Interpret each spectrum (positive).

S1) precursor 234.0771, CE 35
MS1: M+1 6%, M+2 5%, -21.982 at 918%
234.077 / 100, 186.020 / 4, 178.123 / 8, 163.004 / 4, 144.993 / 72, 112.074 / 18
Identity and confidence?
Tentatively C[N+](C)(CCO)CCCS(=O)(=O)[O-] (C7H17NO4S, [M+Na]+). Likely class: Organic sulfonic acids and derivatives. (p = 0.54). Elutes at 407 s.
Chance of each structure for C7H17NO4S [M+Na]+: C[N+](C)(CCO)CCCS(=O)(=O)[O-]: 54%; not listed: 46%
Peaks: 234.077 precursor; 163.004 C3H8NaO4S+ (loss of C4H9N); 144.993 C3H6NaO3S+ (loss of C4H11NO); 112.074 C4H11NNaO+

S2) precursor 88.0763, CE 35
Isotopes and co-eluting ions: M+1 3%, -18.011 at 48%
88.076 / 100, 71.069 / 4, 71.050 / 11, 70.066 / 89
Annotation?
Losses from the precursor: NH3 to 71.050, H2O to 70.066. Low-mass fragments fit 71.050 C4H7O+, 70.066 C4H8N+. Commonly read as 70.066 (proline immonium), though other structures fit. Formula: undetermined. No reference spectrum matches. Elutes at 410 s.

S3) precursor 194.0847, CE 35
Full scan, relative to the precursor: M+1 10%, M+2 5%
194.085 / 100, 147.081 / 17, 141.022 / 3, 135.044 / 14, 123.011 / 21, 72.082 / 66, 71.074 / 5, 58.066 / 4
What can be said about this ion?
Ion formula probably C7H16NO3S+. (p = 0.77). Elutes at 412 s.
Peaks: 194.085 precursor; 123.011 C3H7O3S+ (loss of C4H9N); 72.082 C4H10N+; 58.066 C3H8N+

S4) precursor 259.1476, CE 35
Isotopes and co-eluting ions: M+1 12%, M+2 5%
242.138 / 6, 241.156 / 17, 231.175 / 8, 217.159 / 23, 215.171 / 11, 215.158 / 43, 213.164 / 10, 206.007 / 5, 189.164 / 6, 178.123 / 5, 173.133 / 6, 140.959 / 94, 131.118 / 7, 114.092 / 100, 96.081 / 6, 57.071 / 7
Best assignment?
Losses from the precursor: CO2 to 215.158. Low-mass fragments fit 131.118 C6H15N2O+, 114.092 C6H12NO+, 96.081 C6H10N+. Formula: undetermined. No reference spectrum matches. Elutes at 412 s.

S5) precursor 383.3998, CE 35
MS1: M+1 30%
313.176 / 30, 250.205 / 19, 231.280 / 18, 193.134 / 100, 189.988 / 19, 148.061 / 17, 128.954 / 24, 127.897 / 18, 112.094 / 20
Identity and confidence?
Low-mass fragments fit 148.061 C5H10NO4+. Formula candidates: C24H51N2O+ (22% of fragment height). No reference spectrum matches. Elutes at 413 s.

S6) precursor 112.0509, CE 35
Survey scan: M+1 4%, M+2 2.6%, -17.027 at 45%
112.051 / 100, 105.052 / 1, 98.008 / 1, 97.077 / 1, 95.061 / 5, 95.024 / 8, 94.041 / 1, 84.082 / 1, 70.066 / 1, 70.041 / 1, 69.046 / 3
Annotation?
[M+H]+ of C4H5N3O, probably Cytosine, N=c1ccnc(O)[nH]1. Likely class: Diazines. (p = 0.75). Elutes at 413 s.
Chance of each structure for C4H5N3O [M+H]+: Cytosine, N=c1ccnc(O)[nH]1: 75%; not listed: 25%
Peaks: 112.051 precursor; 95.024 C4H3N2O+ (loss of NH3); 94.041 C4H4N3+ (loss of H2O); 69.046 C3H5N2+ (loss of HNCO)

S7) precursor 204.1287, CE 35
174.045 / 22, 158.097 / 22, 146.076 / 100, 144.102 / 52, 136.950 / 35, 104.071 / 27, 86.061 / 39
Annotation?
Formula: undetermined. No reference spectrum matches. The spectrum may be mixed. Elutes at 414 s.

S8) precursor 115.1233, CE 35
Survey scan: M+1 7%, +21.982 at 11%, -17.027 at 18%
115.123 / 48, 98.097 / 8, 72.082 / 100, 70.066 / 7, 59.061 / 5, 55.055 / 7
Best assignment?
C6H15N2+; most likely C6H14N2 as [M+H]+. No structure assigned. (p = 0.73). Elutes at 415 s.
Chance of each structure for C6H14N2 [M+H]+: 2,4,5-trimethylimidazolidine, CC1NC(C)C(C)N1: 5%; 2-methyl-1,3-diazepane, CC1NCCCCN1: 4%; N'-ethenylbutane-1,4-diamine, C=CNCCCCN: 4%; 2-(aziridin-1-yl)-2-methylpropan-1-amine, CC(C)(CN)N1CC1: 3%; not listed: 84%
Peaks: 115.123 precursor; 98.097 C6H12N+ (loss of NH3); 72.082 C4H10N+ (loss of C2H5N); 70.066 C4H8N+ (loss of C2H7N); 59.061 C2H7N2+ (loss of C4H8); 55.055 C4H7+ (loss of C2H8N2)

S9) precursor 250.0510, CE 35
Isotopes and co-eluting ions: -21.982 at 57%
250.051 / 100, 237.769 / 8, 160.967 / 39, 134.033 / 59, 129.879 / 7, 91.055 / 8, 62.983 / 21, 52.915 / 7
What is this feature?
Ion formula probably C7H17KNO4S+. This ion alone may not settle the call. Elutes at 418 s.

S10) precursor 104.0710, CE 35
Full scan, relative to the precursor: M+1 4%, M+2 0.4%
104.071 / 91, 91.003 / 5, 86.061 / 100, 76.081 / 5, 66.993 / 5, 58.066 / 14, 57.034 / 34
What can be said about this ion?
[M+H]+ of C4H9NO2, probably 3-aminoisobutanoic acid, CC(CN)C(=O)O. (p = 0.80). Elutes at 420 s.
Chance of each structure for C4H9NO2 [M+H]+: 3-aminoisobutanoic acid, CC(CN)C(=O)O: 80%; not listed: 20%
Peaks: 104.071 precursor; 86.061 C4H8NO+ (loss of H2O); 58.066 C3H8N+ (loss of CH2O2); 57.034 C3H5O+ (loss of CH5NO)

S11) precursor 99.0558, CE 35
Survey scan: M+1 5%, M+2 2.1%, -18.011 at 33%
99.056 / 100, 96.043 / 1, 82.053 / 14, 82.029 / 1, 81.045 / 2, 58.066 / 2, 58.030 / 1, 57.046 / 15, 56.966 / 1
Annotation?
Ion formula probably C4H7N2O+. (p = 0.78). Elutes at 421 s.
Peaks: 99.056 precursor; 82.029 C4H4NO+ (loss of NH3); 81.045 C4H5N2+ (loss of H2O); 58.030 C2H4NO+ (loss of C2H3N); 57.046 C2H5N2+ (loss of C2H2O)

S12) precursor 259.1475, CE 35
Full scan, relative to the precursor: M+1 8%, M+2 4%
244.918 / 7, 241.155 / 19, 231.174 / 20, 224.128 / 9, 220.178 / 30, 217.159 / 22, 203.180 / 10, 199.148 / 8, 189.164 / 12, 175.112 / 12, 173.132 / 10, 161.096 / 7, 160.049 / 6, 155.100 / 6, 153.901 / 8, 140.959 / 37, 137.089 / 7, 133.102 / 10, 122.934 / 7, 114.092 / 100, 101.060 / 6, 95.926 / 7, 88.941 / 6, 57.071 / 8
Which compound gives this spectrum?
Low-mass fragments fit 133.102 C10H13+, 114.092 C6H12NO+, 101.060 C5H9O2+. Formula: undetermined. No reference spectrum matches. Elutes at 424 s.

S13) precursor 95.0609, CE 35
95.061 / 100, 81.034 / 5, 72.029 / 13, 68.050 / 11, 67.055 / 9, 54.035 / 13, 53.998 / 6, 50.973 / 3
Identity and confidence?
Losses from the precursor: HCN to 68.050. Low-mass fragments fit 68.050 C4H6N+, 67.055 C5H7+. Formula: undetermined. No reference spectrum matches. The spectrum may be mixed. Elutes at 427 s.

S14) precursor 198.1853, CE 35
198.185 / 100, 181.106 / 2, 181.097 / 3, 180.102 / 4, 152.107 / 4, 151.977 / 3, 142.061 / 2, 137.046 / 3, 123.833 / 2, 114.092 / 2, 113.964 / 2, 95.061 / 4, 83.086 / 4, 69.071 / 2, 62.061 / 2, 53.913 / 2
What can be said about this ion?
Ion formula probably C12H24NO+. The spectrum may be mixed. Elutes at 427 s.

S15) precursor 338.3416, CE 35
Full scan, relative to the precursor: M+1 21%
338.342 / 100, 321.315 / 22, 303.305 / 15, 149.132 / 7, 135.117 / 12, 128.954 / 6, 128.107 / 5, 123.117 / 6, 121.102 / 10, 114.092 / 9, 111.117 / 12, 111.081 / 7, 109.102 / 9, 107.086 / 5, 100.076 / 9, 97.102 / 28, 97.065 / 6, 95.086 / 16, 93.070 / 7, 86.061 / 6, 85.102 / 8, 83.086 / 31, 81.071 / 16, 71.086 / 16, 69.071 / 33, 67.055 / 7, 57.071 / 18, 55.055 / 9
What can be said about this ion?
C22H44NO+; most likely C22H43NO as [M+H]+. No structure assigned. Likely class: Fatty Acyls. (p = 0.94). Elutes at 428 s.
Peaks: 338.342 precursor; 321.315 C22H41O+ (loss of NH3); 149.132 C11H17+; 135.117 C10H15+; 128.107 C7H14NO+; 123.117 C9H15+; 121.102 C9H13+; 114.092 C6H12NO+; 111.117 C8H15+; 111.081 C7H11O+; 109.102 C8H13+; 107.086 C8H11+; 100.076 C5H10NO+; 97.102 C7H13+; 97.065 C6H9O+; 95.086 C7H11+; 93.070 C7H9+; 86.061 C4H8NO+; 85.102 C6H13+; 83.086 C6H11+; 81.071 C6H9+; 71.086 C5H11+; 69.071 C5H9+; 67.055 C5H7+; 57.071 C4H9+; 55.055 C4H7+

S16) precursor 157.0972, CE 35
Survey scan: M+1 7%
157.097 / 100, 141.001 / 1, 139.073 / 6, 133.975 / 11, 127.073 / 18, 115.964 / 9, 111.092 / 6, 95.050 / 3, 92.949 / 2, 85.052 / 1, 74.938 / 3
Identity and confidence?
Ion formula probably C7H13N2O2+. Elutes at 428 s.

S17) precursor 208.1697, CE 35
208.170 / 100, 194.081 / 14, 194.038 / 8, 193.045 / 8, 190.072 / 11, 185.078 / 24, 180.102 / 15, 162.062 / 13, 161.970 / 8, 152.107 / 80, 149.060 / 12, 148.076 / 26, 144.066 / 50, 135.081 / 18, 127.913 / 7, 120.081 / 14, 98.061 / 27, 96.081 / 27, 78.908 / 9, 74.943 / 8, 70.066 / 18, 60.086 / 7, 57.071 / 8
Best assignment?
C13H22NO+; most likely C13H21NO as [M+H]+. No structure assigned. (p = 0.74) The spectrum may be mixed. Elutes at 429 s.
Peaks: 208.170 precursor; 152.107 C9H14NO+ (loss of C4H8); 135.081 C9H11O+ (loss of C4H11N); 120.081 C8H10N+ (loss of C5H12O); 98.061 C5H8NO+; 96.081 C6H10N+; 70.066 C4H8N+; 57.071 C4H9+

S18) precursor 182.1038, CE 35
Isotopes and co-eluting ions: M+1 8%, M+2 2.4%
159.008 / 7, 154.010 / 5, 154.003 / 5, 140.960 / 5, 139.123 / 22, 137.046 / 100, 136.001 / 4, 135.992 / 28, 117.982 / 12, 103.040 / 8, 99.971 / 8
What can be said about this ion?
C7H12N5O+; most likely C7H11N5O as [M+H]+. No structure assigned. A better scan would help confirm this. (p = 0.70). Elutes at 429 s.
Peaks: 137.046 C5H5N4O+ (loss of C2H7N)

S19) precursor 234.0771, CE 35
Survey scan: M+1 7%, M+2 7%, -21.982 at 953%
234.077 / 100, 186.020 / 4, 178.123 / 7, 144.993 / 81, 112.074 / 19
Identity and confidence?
Tentatively C[N+](C)(CCO)CCCS(=O)(=O)[O-] (C7H17NO4S, [M+Na]+). Likely class: Organic sulfonic acids and derivatives. (p = 0.54). Elutes at 430 s.
Chance of each structure for C7H17NO4S [M+Na]+: C[N+](C)(CCO)CCCS(=O)(=O)[O-]: 54%; not listed: 46%
Peaks: 234.077 precursor; 144.993 C3H6NaO3S+ (loss of C4H11NO); 112.074 C4H11NNaO+

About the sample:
Instrument: Q Exactive
This injection: run type: pooled QC; method: HILIC positive mode DDA; material: Marine particulate matter; chromatography: HILIC; SeQuant ZIC- pHILIC (150 x 2.1mm,5um)
Dataset: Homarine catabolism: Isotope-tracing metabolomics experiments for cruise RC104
